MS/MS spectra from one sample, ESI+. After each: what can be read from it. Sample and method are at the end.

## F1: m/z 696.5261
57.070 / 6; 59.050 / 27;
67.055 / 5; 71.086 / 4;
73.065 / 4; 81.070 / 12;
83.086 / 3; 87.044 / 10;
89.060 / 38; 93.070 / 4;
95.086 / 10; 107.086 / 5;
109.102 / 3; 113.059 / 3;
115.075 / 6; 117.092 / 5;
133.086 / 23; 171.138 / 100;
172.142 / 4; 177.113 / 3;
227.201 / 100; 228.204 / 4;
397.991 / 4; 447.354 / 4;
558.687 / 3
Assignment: Ion C36H74NO11+, likely [M+NH4]+ of C36H70O11; structure open. RT 520 s.
Candidates for C36H70O11 [M+NH4]+, with the chance of each: CCCCCCCCCCCC(=O)OCCOCCOCCOCCOCCOCCOCCOCCOC(=O)CCCCCCC (0.19); something else (0.81)
Assigned peaks: 227.201 C14H27O2+; 171.138 C10H19O2+; 117.092 C6H13O2+; 115.075 C6H11O2+; 107.086 C8H11+; 95.086 C7H11+; 93.070 C7H9+; 89.060 C4H9O2+; 87.044 C4H7O2+; 81.070 C6H9+; 71.086 C5H11+; 67.055 C5H7+; 59.050 C3H7O+; 57.070 C4H9+

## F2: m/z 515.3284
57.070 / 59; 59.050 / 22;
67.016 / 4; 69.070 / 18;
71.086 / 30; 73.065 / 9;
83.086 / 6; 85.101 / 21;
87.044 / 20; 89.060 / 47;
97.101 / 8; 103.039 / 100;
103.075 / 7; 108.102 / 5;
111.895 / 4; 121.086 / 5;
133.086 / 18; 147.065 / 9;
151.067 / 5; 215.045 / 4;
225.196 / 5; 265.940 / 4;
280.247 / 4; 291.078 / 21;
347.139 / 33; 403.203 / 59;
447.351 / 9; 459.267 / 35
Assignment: Ion formula probably C31H48O4P+. RT 521 s.
Assigned peaks: 459.267 C27H40O4P+ (C4H8 lost); 403.203 C23H32O4P+; 347.139 C19H24O4P+; 291.078 C15H16O4P+; 97.101 C7H13+; 85.101 C6H13+; 83.086 C6H11+; 73.065 C4H9O+; 71.086 C5H11+; 69.070 C5H9+; 59.050 C3H7O+; 57.070 C4H9+

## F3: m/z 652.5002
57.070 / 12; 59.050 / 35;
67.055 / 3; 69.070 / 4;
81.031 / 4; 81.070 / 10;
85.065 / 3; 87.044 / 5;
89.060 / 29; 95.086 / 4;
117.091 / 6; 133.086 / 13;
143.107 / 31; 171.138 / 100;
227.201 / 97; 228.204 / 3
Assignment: Ion C34H70NO10+, likely [M+NH4]+ of C34H66O10; structure open. Class: Fatty Acyls. This scan alone may not settle the call. RT 522 s.
Candidates for C34H66O10 [M+NH4]+, with the chance of each: CCCCCCCCCCCC(=O)OCCOCCOCCOCCOCCOCCOCCOC(=O)CCCCCCC (0.43); CCCCCCCCCCCC(=O)OCCOCCOCCOCCOCCOCCOCCOC(=O)C(CC)CCCC (0.17); something else (0.40)
Assigned peaks: 227.201 C14H27O2+; 171.138 C10H19O2+; 143.107 C8H15O2+; 117.091 C6H13O2+; 87.044 C4H7O2+; 81.070 C6H9+; 69.070 C5H9+; 59.050 C3H7O+; 57.070 C4H9+

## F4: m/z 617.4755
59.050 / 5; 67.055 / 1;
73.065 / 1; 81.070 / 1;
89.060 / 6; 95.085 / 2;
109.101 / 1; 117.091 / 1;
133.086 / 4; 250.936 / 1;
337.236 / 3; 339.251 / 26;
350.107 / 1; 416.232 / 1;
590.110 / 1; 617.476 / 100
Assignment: Ion formula probably C36H66NaO6+. RT 523 s.
Assigned peaks: 617.476 C36H66NaO6+ (precursor); 339.251 C18H36NaO4+; 117.091 C6H13O2+; 109.101 C8H13+; 95.085 C7H11+; 81.070 C6H9+; 67.055 C5H7+; 59.050 C3H7O+

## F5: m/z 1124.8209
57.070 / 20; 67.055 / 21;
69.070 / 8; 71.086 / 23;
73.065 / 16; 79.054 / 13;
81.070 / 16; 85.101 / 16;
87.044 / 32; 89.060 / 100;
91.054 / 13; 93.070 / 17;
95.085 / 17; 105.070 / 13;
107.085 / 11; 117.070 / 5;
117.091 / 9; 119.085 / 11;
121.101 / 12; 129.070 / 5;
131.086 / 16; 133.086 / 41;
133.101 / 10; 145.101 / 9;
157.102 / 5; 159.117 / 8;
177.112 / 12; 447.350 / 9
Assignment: Ion C56H118NO20+, likely [M+NH4]+ of C56H114O20; structure open. This scan alone may not settle the call. RT 523 s.
Candidates for C56H114O20 [M+NH4]+, with the chance of each: CCCCCCCCCCCCCCCCCCOCCOCCOCCOCCOCCOCCOCCOCCOCCOCCOCCOCCOCCOCCOCCOCCOCCOCCOCCO (0.30); something else (0.70)
Assigned peaks: 177.112 C8H17O4+; 159.117 C12H15+; 157.102 C12H13+; 145.101 C11H13+; 131.086 C10H11+; 129.070 C10H9+; 119.085 C9H11+; 117.091 C6H13O2+; 117.070 C9H9+; 107.085 C8H11+; 105.070 C8H9+; 95.085 C7H11+; 93.070 C7H9+; 91.054 C7H7+; 89.060 C4H9O2+; 87.044 C4H7O2+; 85.101 C6H13+; 81.070 C6H9+; 79.054 C6H7+; 73.065 C4H9O+; 71.086 C5H11+; 69.070 C5H9+; 67.055 C5H7+; 57.070 C4H9+

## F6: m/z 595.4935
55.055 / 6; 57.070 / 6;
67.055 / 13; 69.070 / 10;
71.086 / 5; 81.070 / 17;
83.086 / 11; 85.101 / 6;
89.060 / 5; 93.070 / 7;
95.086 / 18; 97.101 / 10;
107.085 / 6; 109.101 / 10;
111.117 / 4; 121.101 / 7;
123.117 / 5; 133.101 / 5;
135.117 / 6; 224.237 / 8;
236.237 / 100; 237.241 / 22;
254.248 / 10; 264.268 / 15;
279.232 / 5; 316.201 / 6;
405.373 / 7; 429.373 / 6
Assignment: Ion formula probably C36H67O6+. This scan alone may not settle the call. Much of the strong signal is not assigned to this ion. RT 523 s.

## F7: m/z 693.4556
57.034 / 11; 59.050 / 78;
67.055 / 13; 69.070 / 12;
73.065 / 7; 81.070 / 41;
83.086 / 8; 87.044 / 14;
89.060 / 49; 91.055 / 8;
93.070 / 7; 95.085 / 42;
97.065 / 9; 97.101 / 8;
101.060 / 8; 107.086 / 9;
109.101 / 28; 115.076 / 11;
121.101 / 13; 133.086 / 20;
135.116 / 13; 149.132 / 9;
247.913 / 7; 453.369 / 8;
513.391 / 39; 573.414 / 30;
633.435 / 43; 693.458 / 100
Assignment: Ion formula probably C37H66NaO10+. RT 524 s.
Assigned peaks: 693.458 C37H66NaO10+ (precursor); 633.435 C35H62NaO8+ (C2H4O2 lost); 513.391 C31H54NaO4+; 453.369 C29H50NaO2+; 149.132 C11H17+; 135.116 C10H15+; 115.076 C6H11O2+; 109.101 C8H13+; 107.086 C8H11+; 101.060 C5H9O2+; 97.101 C7H13+; 97.065 C6H9O+; 95.085 C7H11+; 93.070 C7H9+; 91.055 C7H7+; 87.044 C4H7O2+; 83.086 C6H11+; 81.070 C6H9+; 73.065 C4H9O+; 69.070 C5H9+; 67.055 C5H7+; 59.050 C3H7O+; 57.034 C3H5O+

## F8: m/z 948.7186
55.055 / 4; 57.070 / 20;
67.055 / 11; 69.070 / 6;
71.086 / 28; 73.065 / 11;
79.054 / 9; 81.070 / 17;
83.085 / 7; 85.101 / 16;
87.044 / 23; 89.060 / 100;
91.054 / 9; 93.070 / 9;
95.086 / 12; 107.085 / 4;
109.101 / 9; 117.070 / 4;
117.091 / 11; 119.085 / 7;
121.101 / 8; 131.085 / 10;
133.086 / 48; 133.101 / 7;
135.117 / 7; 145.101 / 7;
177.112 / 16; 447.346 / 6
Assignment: Ion C48H102NO16+, likely [M+NH4]+ of C48H98O16; structure open. This scan alone may not settle the call. RT 529 s.
Candidates for C48H98O16 [M+NH4]+, with the chance of each: CCCCCCCCCCCCCCCCCCOCCOCCOCCOCCOCCOCCOCCOCCOCCOCCOCCOCCOCCOCCOCCO (0.39); something else (0.61)
Assigned peaks: 447.346 C28H47O4+; 177.112 C8H17O4+; 145.101 C11H13+; 135.117 C10H15+; 131.085 C10H11+; 119.085 C9H11+; 117.091 C6H13O2+; 109.101 C8H13+; 95.086 C7H11+; 93.070 C7H9+; 91.054 C7H7+; 89.060 C4H9O2+; 87.044 C4H7O2+; 85.101 C6H13+; 83.085 C6H11+; 81.070 C6H9+; 79.054 C6H7+; 73.065 C4H9O+; 71.086 C5H11+; 69.070 C5H9+; 67.055 C5H7+; 57.070 C4H9+; 55.055 C4H7+

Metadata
Species: Homo sapiens
MS platform: Q Exactive
Study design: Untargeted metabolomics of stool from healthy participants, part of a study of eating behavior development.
Method: C18 RP-UHPLC, Q Exactive, positive mode
Extract: ethanol-water (9:1)
Clinical group: healthy
Material: stool
Dataset: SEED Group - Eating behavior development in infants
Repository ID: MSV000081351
